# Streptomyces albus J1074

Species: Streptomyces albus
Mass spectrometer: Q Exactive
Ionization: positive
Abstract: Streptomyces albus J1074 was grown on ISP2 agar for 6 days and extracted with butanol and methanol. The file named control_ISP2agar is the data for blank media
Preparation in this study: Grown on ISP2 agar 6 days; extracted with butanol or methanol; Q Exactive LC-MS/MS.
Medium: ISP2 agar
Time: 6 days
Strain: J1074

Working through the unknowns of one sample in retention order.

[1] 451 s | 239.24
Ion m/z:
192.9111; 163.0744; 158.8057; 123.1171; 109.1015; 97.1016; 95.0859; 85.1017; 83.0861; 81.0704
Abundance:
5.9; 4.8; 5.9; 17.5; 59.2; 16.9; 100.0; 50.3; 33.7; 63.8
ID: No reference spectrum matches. No confident formula.

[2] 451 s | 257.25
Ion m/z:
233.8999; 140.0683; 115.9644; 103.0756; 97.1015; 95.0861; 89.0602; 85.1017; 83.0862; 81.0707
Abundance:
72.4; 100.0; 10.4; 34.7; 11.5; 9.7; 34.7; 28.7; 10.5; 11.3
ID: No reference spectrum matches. No confident formula. By mass alone: 89.0602 C4H9O2+, 85.1017 C6H13+, 83.0862 C6H11+. Often a marker: 89.0602 (polyethylene glycol unit); isomers are possible.

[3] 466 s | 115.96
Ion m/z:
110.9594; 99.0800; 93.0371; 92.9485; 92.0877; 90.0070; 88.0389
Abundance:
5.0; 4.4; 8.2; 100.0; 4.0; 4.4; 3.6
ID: Likely inorganic or metal-containing ion.

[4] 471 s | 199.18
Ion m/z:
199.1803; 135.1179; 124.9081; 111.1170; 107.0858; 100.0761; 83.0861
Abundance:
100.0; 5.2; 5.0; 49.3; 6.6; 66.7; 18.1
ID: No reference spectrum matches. No confident formula. By mass alone: 111.1170 C8H15+, 100.0761 C5H10NO+, 83.0861 C6H11+.

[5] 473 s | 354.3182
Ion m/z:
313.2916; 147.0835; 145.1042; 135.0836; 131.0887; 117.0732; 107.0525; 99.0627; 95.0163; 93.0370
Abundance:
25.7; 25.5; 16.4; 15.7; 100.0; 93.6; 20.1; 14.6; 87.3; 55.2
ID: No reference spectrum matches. No confident formula.

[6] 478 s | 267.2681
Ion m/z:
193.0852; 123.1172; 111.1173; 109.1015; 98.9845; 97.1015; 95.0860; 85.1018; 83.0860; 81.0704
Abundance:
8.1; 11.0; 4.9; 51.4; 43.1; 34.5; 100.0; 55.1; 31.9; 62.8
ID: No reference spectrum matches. No confident formula. By mass alone: 109.1015 C8H13+, 97.1015 C7H13+, 95.0860 C7H11+, 85.1018 C6H13+, 81.0704 C6H9+.

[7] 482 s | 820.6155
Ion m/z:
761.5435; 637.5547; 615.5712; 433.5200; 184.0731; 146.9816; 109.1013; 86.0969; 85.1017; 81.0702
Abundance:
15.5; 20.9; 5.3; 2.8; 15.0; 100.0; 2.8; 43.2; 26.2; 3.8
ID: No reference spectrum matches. No confident formula. By mass alone: 86.0969 C5H12N+, 85.1017 C6H13+.

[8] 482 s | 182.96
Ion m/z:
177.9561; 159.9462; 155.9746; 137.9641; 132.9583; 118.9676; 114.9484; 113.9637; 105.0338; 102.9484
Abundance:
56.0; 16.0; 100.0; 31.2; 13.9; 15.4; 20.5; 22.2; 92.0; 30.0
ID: Likely inorganic or metal-containing ion.

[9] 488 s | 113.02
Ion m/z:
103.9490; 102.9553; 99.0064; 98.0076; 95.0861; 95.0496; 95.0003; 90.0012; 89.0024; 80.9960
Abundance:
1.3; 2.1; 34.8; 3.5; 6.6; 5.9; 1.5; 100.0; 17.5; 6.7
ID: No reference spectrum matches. No confident formula.

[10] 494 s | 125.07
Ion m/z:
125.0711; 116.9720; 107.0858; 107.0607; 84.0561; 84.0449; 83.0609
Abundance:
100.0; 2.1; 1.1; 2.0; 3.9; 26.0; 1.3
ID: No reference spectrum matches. No confident formula. By mass alone: 107.0607 C6H7N2+, 84.0449 C4H6NO+. Often a marker: 84.0449 (glutamate or glutamine fragment); isomers are possible.

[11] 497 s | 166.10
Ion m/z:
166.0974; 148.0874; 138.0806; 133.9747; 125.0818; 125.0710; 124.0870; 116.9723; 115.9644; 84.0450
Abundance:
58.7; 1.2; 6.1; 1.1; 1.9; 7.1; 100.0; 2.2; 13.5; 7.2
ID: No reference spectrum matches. No confident formula. By mass alone: 84.0450 C4H6NO+.

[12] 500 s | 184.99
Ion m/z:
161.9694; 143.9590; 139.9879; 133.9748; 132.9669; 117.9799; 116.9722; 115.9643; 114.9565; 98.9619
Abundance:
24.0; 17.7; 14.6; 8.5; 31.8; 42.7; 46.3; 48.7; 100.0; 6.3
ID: Likely inorganic or metal-containing ion.

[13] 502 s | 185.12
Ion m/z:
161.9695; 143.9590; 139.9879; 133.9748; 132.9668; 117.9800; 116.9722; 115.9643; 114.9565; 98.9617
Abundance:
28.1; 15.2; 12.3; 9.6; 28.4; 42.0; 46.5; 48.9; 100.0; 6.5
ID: Likely inorganic or metal-containing ion.

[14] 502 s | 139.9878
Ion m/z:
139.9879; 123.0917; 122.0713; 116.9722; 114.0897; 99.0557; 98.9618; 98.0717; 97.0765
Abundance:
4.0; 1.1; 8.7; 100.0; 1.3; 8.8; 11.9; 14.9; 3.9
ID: Likely inorganic or metal-containing ion. A better scan would help confirm this.

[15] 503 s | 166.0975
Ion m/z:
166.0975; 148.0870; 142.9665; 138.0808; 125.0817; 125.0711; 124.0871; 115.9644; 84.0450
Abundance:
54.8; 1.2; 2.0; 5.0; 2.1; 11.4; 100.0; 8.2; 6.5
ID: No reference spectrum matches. No confident formula. By mass alone: 125.0711 C6H9N2O+, 124.0871 C6H10N3+, 84.0450 C4H6NO+.

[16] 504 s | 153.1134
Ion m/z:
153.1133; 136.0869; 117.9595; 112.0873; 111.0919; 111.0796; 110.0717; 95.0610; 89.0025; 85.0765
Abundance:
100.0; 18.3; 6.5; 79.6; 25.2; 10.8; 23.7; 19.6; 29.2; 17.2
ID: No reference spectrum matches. No confident formula. By mass alone: 136.0869 C7H10N3+, 112.0873 C5H10N3+, 111.0919 C6H11N2+, 110.0717 C5H8N3+, 95.0610 C5H7N2+. Often a marker: 110.0717 (histidine immonium); isomers are possible.

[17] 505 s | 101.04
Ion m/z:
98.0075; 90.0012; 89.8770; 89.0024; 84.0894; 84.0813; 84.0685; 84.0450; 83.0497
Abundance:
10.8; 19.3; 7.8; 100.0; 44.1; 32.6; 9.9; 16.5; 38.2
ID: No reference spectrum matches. No confident formula.

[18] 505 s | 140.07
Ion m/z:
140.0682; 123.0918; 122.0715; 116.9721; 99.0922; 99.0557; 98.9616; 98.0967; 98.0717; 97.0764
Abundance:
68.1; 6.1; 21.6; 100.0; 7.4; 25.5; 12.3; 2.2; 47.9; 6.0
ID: Likely inorganic or metal-containing ion. A better scan would help confirm this.

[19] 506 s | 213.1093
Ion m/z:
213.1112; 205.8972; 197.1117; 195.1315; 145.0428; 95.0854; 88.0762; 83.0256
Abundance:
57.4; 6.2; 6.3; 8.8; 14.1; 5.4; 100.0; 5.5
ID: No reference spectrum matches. No confident formula.

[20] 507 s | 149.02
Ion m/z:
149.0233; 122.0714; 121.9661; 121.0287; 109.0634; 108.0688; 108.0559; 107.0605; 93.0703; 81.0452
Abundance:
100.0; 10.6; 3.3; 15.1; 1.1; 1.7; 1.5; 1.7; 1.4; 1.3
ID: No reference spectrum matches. No confident formula.

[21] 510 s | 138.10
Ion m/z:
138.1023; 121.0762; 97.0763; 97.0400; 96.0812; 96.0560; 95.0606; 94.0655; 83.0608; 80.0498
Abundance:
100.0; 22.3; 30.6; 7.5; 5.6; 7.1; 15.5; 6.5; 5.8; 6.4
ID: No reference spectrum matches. No confident formula.

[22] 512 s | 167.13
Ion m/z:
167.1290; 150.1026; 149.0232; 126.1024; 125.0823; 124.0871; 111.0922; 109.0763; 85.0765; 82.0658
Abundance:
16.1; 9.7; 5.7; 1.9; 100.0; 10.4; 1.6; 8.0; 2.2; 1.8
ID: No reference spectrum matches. No confident formula. By mass alone: 150.1026 C8H12N3+, 125.0823 C5H9N4+, 124.0871 C6H10N3+, 109.0763 C6H9N2+.

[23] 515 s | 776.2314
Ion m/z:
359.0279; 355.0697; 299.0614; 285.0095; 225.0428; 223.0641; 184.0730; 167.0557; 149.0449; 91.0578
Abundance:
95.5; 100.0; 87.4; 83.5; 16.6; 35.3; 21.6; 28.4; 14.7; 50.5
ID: Likely siloxane background ion.

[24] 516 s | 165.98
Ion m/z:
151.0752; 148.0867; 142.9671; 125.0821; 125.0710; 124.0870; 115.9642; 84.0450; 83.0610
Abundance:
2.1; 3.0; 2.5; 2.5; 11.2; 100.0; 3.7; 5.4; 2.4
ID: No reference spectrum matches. No confident formula.

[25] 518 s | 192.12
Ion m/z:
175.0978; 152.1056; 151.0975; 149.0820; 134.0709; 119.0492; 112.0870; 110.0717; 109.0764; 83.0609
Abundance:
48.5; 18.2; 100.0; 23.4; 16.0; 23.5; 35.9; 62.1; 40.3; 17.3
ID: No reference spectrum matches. No confident formula.

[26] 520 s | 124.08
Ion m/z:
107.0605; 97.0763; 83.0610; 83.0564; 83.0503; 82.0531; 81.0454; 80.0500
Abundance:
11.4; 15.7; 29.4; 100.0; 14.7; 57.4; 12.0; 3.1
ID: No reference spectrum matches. No confident formula.

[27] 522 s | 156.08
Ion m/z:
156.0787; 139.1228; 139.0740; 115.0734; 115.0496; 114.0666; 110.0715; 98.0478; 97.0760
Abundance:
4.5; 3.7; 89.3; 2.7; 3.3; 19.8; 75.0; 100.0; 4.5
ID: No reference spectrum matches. No confident formula.

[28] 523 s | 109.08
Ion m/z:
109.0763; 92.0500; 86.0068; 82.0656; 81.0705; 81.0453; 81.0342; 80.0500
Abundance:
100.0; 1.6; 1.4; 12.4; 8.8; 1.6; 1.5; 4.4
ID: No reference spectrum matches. No confident formula.

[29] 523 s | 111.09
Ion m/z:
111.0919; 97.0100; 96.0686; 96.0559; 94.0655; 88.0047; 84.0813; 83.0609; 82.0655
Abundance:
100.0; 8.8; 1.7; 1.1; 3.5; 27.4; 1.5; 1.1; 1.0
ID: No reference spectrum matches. No confident formula.

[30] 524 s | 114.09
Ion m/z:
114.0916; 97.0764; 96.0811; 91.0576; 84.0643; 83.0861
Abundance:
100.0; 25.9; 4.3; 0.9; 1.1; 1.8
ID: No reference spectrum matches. No confident formula. By mass alone: 96.0811 C6H10N+, 83.0861 C6H11+.
